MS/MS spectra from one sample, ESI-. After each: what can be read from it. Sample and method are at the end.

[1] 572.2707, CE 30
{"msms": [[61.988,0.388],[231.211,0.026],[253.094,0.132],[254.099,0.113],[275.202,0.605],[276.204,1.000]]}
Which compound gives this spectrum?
Unassigned. The spectrum may be mixed. Retention time: 0.7 min.

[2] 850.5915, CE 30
{"msms": [[327.234,0.020],[776.559,1.000,"C45H79NO7P-"],[850.594,0.105,"C48H85NO9P- precursor"]]}
Identity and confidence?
Probably PC O-38:6, C46H82NO7P, as [M+CH3COO]-. Retention time: 0.7 min.

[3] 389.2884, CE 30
{"msms": [[59.014,1.000,"C2H3O2-"],[227.202,0.024]]}
What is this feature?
Best ion formula, uncertain: C21H41O6-. Retention time: 0.7 min.

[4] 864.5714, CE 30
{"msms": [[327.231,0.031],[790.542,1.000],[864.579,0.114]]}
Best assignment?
Probably PC 38:6, C46H80NO8P, as [M+CH3COO]-. Retention time: 0.7 min.

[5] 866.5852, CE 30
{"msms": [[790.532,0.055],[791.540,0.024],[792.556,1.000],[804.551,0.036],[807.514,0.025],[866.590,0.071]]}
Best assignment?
Best ion formula, uncertain: C48H83NO10P-. Likely class: Glycerophospholipids. The selected precursor is its M+2 isotope peak. Retention time: 0.7 min.

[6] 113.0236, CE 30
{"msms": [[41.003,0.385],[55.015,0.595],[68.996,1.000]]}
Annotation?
The ion is C5H5O3-. A better scan would help confirm this. Much of the strong signal is not assigned to this ion. Retention time: 0.7 min.

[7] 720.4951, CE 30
{"msms": [[257.225,0.031],[301.216,0.362,"C20H29O2-"],[418.280,0.008],[436.278,0.058,"C25H41O4P-•"],[720.499,1.000,"C41H71NO7P- precursor"]]}
Annotation?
A weak lead: PE O-36:6, C41H72NO7P, [M-H]-. Retention time: 0.7 min.

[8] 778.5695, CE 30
{"msms": [[301.217,0.008,"C20H29O2-"],[303.231,0.016,"C20H31O2-"],[327.226,0.009],[331.263,0.058,"C22H35O2-"],[446.308,0.009],[466.324,0.011,"C27H47O4P-•"],[704.532,0.014],[704.564,0.019],[718.526,0.007,"C43H75O6P-•"],[719.460,0.011],[728.562,0.010,"C41H79NO7P-"],[746.516,0.014],[746.542,0.013],[778.575,1.000,"C45H81NO7P- precursor"]]}
What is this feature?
Best ion formula, uncertain: C45H81NO7P-. Retention time: 0.7 min.

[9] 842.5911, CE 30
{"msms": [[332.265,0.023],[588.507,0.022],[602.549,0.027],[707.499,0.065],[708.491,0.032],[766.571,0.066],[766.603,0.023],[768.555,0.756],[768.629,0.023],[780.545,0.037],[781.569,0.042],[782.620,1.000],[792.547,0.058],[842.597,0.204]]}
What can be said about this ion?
Best ion formula, uncertain: C46H85NO10P-. Retention time: 0.7 min.

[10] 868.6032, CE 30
{"msms": [[794.570,1.000,"C45H81NO8P-"],[808.594,0.025],[808.622,0.121],[868.615,0.102,"C48H87NO10P- precursor"]]}
What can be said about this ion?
Best ion formula, uncertain: C48H87NO10P-. Likely class: Glycerophospholipids. Retention time: 0.7 min.

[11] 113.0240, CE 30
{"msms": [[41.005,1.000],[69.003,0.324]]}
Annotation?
Best ion formula, uncertain: C5H5O3-. A better scan would help confirm this. Retention time: 0.7 min.

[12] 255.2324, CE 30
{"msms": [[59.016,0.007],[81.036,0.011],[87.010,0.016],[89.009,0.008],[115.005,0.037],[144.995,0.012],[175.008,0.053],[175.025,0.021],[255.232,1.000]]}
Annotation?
Best ion formula, uncertain: C16H31O2-. Retention time: 0.7 min.

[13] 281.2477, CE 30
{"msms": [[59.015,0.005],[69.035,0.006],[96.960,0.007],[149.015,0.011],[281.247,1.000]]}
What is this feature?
Best ion formula, uncertain: C18H33O2-. Retention time: 0.7 min.

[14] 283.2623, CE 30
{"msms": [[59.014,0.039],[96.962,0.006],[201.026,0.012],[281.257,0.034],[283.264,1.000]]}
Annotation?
Best ion formula, uncertain: C18H35O2-. Retention time: 0.7 min.

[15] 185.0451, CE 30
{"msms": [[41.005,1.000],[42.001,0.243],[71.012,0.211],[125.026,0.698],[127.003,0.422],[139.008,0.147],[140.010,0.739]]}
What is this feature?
The ion is C8H9O5-. A better scan would help confirm this. Much of the strong signal is not assigned to this ion. Retention time: 0.7 min.

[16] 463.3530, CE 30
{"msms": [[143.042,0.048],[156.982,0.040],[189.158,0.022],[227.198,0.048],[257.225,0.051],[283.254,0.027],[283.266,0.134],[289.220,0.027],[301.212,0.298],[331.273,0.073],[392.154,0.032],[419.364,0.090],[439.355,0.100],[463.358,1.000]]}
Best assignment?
Tentative formulas, best first: C27H47N2O4-, score 0.59. The first would be C27H48N2O4 as [M-H]-. Under C27H47N2O4-: main product ions: 419.364 C26H47N2O2-, 331.273 C21H35N2O-, 301.212 C15H29N2O4-, 283.266 C18H35O2-. Mass differences fit CO2 to 419.364. Retention time: 0.7 min.

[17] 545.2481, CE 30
{"msms": [[101.024,0.052,"C4H5O3-"],[249.187,1.000,"C16H25O2-"],[253.091,0.156,"C9H17O8-"],[275.210,0.051],[303.230,0.090],[331.257,0.038],[383.296,0.081],[401.216,0.041,"C20H33O8-"],[545.252,0.096,"C27H42ClO9- precursor"]]}
Annotation?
A weak lead: MGMG 18:5, C27H42O9, [M+Cl]-. Another ion of the same compound would help confirm this. Retention time: 0.7 min.

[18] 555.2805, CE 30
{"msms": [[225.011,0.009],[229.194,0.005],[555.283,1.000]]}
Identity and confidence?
Best ion formula, uncertain: C28H43O11-. Another ion of the same compound would help confirm this. Retention time: 0.7 min.

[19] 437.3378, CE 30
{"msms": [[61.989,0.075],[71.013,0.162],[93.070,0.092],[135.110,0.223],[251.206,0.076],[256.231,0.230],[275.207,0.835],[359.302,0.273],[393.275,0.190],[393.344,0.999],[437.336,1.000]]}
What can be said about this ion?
Best ion formula, uncertain: C30H45O2-. A better scan would help confirm this. Retention time: 0.7 min.

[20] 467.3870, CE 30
{"msms": [[255.231,0.019],[281.251,0.043,"C18H33O2-"],[303.230,0.018],[305.247,0.061,"C20H33O2-"],[329.233,0.007],[349.273,0.008],[389.345,0.024,"C26H45O2-"],[465.351,0.006],[467.388,1.000,"C32H51O2- precursor"]]}
Annotation?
A weak lead: FA 32:6, C32H52O2, [M-H]-. Retention time: 0.7 min.

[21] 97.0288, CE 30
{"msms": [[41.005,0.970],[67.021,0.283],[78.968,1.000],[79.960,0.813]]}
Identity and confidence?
The ion is C5H5O2-. A better scan would help confirm this. Much of the strong signal is not assigned to this ion. Retention time: 0.7 min.

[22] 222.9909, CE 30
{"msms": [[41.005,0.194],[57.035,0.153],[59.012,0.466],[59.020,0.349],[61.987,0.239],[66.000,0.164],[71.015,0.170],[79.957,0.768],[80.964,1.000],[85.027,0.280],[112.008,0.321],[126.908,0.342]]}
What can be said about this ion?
The ion is C6H7O7S-. A better scan would help confirm this. Much of the strong signal is not assigned to this ion. The spectrum may be mixed. Retention time: 0.8 min.

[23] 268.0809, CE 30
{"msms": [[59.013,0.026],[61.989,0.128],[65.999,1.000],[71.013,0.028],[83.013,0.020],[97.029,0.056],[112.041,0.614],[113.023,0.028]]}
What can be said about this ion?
Tentative formulas, best first: C12H14NO6-, score 0.84. Under C12H14NO6-: main product ions: 112.041 C5H6NO2-, 97.029 C5H5O2-, 65.999 C3NO-. Retention time: 0.8 min.

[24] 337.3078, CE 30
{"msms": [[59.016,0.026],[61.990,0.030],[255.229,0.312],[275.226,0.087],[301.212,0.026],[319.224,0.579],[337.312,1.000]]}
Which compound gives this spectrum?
Best ion formula, uncertain: C22H41O2-. A better scan would help confirm this. The spectrum may be mixed. Retention time: 0.8 min.

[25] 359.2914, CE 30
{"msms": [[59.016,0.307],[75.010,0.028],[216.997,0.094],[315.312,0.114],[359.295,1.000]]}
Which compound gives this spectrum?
Best ion formula, uncertain: C22H40NaO2-. Another ion of the same compound would help confirm this. Retention time: 0.8 min.

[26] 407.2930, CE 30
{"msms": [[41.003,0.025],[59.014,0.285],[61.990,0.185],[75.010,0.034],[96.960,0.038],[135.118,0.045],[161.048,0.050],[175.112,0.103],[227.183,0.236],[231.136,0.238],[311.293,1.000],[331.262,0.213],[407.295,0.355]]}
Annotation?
Best ion formula, uncertain: C28H39O2-. A better scan would help confirm this. Much of the strong signal is not assigned to this ion. Retention time: 0.8 min.

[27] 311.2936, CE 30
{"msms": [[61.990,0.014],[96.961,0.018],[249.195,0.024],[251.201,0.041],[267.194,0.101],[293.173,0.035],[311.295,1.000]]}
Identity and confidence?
The ion is C20H39O2-. A better scan would help confirm this. Retention time: 0.8 min.

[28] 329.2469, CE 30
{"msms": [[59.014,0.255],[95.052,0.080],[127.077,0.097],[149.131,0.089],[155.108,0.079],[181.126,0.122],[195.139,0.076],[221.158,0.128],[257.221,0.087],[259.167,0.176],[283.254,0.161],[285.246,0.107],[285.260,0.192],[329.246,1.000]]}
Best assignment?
A weak lead: FA 22:5, C22H34O2, [M-H]-. Retention time: 0.8 min.

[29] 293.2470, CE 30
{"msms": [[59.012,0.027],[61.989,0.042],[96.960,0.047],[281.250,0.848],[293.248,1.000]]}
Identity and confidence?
Ion C19H33O2-, likely [M-H]- of C19H34O2; structure open. Likely class: Fatty Acyls. Retention time: 0.8 min.

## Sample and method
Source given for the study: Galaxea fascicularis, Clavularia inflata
Mass spectrometer: ABI Sciex 6600 TripleTOF
Preparation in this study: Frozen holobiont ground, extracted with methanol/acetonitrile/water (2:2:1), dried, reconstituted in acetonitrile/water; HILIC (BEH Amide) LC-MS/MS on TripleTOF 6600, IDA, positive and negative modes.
Sample: treatment: heat stress (33 °C); material: whole coral holobiont; method: HILIC, negative mode; time: 72 h; chromatography: HILIC; ACQUITY UPLC BEH Amide (100 x 2.1mm,1.7um)
Title: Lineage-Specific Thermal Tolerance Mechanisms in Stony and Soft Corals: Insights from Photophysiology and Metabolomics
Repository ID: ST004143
